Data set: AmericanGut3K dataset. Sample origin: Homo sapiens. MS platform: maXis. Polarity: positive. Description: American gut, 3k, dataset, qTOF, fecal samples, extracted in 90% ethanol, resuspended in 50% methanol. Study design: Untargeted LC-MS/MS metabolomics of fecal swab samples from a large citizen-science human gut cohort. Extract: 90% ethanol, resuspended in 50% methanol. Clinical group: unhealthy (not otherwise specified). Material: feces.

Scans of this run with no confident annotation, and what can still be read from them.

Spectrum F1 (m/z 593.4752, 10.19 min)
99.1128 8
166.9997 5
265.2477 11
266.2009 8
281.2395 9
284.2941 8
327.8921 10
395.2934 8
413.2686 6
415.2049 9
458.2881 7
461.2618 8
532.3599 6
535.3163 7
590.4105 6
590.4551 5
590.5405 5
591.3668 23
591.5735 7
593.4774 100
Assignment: Tentative composition C36H65O6+. This scan alone may not settle the call.

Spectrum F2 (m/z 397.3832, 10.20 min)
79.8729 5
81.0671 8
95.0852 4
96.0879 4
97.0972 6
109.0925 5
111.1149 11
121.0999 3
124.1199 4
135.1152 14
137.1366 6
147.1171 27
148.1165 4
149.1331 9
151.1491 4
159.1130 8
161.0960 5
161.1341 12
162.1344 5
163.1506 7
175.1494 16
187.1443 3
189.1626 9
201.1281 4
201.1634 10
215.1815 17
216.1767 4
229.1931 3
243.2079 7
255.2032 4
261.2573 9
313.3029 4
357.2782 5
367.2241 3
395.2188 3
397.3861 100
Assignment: Small ions: 149.1331 C11H17+, 147.1171 C11H15+, 95.0852 C7H11+.

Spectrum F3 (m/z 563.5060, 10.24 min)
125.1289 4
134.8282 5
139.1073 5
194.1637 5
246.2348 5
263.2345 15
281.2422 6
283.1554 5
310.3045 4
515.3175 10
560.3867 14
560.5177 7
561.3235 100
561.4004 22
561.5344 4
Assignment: Tentative composition C36H67O4+. This scan alone may not settle the call. Much of the strong signal is not assigned to this ion.

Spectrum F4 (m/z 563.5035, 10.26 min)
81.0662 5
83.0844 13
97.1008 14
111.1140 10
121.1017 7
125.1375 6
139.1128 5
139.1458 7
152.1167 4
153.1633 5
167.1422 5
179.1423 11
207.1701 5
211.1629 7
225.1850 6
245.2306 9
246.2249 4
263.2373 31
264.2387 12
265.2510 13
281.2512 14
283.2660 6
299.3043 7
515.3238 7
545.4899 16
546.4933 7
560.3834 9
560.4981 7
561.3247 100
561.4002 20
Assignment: Assigned ions: 545.4899 C36H65O3+, 265.2510 C18H33O+, 263.2373 C18H31O+, 179.1423 C12H19O+, 97.1008 C7H13+, 83.0844 C6H11+. The ion is C36H67O4+. Much of the strong signal is not assigned to this ion.

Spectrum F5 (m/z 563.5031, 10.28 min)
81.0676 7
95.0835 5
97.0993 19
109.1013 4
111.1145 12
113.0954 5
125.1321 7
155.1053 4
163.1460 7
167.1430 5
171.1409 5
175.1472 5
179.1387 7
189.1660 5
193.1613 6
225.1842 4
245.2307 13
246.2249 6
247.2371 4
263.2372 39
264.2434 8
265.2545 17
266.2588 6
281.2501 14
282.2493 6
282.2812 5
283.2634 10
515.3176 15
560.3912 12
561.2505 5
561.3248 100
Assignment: Peaks explained: 283.2634 C18H35O2+, 263.2372 C18H31O+, 125.1321 C9H17+. Tentative composition C36H67O4+. Much of the strong signal is not assigned to this ion.

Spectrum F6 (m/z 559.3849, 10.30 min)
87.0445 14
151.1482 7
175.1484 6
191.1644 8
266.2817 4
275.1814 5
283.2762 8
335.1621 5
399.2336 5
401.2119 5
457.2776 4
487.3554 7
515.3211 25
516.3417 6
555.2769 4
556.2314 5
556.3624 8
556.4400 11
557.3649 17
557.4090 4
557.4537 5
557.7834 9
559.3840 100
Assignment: Small ions: 151.1482 C11H19+, 87.0445 C4H7O2+.

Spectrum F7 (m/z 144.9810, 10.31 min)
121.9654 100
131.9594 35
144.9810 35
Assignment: Reads as inorganic or metal-containing ion.

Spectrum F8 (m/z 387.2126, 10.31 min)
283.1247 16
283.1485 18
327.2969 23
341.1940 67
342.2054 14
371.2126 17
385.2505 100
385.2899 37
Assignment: Tentative composition C22H31N2O2S+. This scan alone may not settle the call.

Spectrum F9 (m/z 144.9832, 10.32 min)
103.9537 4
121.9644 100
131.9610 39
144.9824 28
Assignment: Probably not a sample metabolite as such: chromium adduct ion, CrC2H7NO3+.

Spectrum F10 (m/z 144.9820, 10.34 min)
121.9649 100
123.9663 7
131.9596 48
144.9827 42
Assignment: Reads as inorganic or metal-containing ion.

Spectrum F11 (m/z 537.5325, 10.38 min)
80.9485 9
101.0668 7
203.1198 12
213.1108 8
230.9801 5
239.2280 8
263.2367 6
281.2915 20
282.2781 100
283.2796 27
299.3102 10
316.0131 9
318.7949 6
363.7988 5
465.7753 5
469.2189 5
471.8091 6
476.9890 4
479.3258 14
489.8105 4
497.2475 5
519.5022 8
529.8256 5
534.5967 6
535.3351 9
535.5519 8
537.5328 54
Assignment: [M+H]+ of C34H68N2O2; a weak lead is N-[2-(hexadecanoylamino)ethyl]hexadecanamide, CCCCCCCCCCCCCCCC(=O)NCCNC(=O)CCCCCCCCCCCCCCC or something close to it. This scan alone may not settle the call.
Possible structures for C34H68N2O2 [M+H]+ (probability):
N-[2-(hexadecanoylamino)ethyl]hexadecanamide, CCCCCCCCCCCCCCCC(=O)NCCNC(=O)CCCCCCCCCCCCCCC (57%)
something else (43%)

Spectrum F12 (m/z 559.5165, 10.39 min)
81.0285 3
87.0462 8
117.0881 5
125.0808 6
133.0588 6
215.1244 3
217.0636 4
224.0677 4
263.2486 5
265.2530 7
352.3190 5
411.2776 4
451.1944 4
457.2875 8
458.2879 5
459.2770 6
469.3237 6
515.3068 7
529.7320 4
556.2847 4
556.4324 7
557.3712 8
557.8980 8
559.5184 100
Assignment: Tentative composition C34H68N2NaO2+. This ion alone may not settle the call.

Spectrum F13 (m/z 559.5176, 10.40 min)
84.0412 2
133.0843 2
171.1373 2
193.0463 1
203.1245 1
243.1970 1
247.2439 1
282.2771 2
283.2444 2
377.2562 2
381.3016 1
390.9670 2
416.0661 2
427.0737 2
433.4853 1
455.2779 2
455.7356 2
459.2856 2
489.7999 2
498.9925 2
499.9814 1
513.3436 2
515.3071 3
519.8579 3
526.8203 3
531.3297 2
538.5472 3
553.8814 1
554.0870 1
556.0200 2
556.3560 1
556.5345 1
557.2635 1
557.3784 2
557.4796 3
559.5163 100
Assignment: Tentative composition C34H68N2NaO2+. This ion alone may not settle the call.

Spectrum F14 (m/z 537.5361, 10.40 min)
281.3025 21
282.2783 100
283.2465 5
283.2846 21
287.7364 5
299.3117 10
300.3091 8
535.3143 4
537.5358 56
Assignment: Tentative composition C34H69N2O2+. Class: Fatty Acyls.
Possible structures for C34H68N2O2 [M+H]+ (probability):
N-[2-(hexadecanoylamino)ethyl]hexadecanamide, CCCCCCCCCCCCCCCC(=O)NCCNC(=O)CCCCCCCCCCCCCCC (38%)
2-hexyl-N-[2-(2-hexyldecanoylamino)ethyl]decanamide, CCCCCCCCC(CCCCCC)C(=O)NCCNC(=O)C(CCCCCC)CCCCCCCC (3%)
something else (59%)

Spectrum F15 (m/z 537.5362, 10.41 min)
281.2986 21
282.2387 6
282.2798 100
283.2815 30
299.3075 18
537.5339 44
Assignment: [M+H]+ of C34H68N2O2; a weak lead is N-[2-(hexadecanoylamino)ethyl]hexadecanamide, CCCCCCCCCCCCCCCC(=O)NCCNC(=O)CCCCCCCCCCCCCCC or something close to it. Class: Fatty Acyls. This scan alone may not settle the call.
Possible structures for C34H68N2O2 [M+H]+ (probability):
N-[2-(hexadecanoylamino)ethyl]hexadecanamide, CCCCCCCCCCCCCCCC(=O)NCCNC(=O)CCCCCCCCCCCCCCC (59%)
something else (41%)

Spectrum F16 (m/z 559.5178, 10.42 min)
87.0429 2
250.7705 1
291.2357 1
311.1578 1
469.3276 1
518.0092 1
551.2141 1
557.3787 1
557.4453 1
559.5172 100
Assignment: Tentative composition C34H68N2NaO2+. This ion alone may not settle the call.

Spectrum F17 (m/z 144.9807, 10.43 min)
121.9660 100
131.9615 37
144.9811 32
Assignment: Reads as inorganic or metal-containing ion.

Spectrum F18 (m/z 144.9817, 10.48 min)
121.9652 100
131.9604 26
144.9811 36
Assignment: Reads as inorganic or metal-containing ion.
